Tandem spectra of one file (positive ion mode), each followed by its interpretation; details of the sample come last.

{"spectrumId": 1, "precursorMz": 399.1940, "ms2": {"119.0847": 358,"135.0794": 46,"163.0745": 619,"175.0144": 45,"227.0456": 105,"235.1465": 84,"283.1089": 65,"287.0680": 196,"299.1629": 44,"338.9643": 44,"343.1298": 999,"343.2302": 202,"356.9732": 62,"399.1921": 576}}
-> Ranked ion formulas (unconfirmed): C19H31N2O5S+ 0.12. Neutral losses: C4H8 to 343.1298. By mass alone: 119.0847 C9H11+. Eluted at 59 s.

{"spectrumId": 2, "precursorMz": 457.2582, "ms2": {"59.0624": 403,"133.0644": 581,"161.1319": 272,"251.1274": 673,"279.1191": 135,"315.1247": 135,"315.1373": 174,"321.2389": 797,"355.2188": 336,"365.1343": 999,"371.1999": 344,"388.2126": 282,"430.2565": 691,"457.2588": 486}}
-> By mass alone: 161.1319 C12H17+. Eluted at 64 s.

{"spectrumId": 3, "precursorMz": 324.2155, "ms2": {"149.0224": [999, "C8H5O3+"],"167.0331": [70, "C8H7O4+"],"191.0702": 104,"205.0854": 77,"209.0787": 71,"219.0578": 78,"223.0996": 37,"274.2726": 515,"279.0954": 45,"279.1571": [208, "C16H23O4+ (C2H7N lost)"],"324.2173": [52, "C18H30NO4+ precursor"]}}
-> Best ion formula, uncertain: C18H30NO4+. This scan alone may not settle the call. (p = 0.73). Eluted at 68 s.

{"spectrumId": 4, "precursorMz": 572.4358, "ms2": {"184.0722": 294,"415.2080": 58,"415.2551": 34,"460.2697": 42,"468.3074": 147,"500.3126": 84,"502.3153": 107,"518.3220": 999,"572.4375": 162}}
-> Ion formula C28H62NO10+; adduct and structure open. This scan alone may not settle the call. Much of the strong signal is not assigned to this ion. Eluted at 67 s.

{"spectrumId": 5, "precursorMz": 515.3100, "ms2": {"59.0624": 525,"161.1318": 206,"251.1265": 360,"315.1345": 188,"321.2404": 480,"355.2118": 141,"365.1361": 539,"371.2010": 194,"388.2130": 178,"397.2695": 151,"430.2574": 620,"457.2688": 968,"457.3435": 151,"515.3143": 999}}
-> Ranked ion formulas (unconfirmed): C29H43N2O6+ 0.11. By mass alone: 161.1318 C12H17+. Eluted at 64 s.

{"spectrumId": 6, "precursorMz": 369.1814, "ms2": {"83.0498": [51, "C5H7O+"],"133.0638": 35,"173.0951": 31,"175.0144": 81,"227.0442": [44, "C12H7N2O3+"],"257.0564": [120, "C13H9N2O4+"],"313.1185": [999, "C17H17N2O4+ (C4H8 lost)"],"369.1811": [537, "C21H25N2O4+ precursor"]}}
-> Best ion formula, uncertain: C21H25N2O4+. (p = 0.73). Eluted at 52 s.

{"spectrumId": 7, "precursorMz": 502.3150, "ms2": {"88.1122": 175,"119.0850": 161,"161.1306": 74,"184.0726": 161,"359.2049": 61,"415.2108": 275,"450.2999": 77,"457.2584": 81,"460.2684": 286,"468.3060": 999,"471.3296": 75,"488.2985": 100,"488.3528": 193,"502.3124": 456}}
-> Neutral losses: C3H6 to 460.2684. By mass alone: 119.0850 C9H11+, 88.1122 C5H14N+. Eluted at 66 s.

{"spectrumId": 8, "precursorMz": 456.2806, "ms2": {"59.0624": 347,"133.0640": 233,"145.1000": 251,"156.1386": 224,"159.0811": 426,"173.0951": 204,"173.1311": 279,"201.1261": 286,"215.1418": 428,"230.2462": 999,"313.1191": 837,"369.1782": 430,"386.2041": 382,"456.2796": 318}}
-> By mass alone: 156.1386 C9H18NO+. Eluted at 65 s.

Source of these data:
Source: Homo sapiens
Sample: material: plasma
Project: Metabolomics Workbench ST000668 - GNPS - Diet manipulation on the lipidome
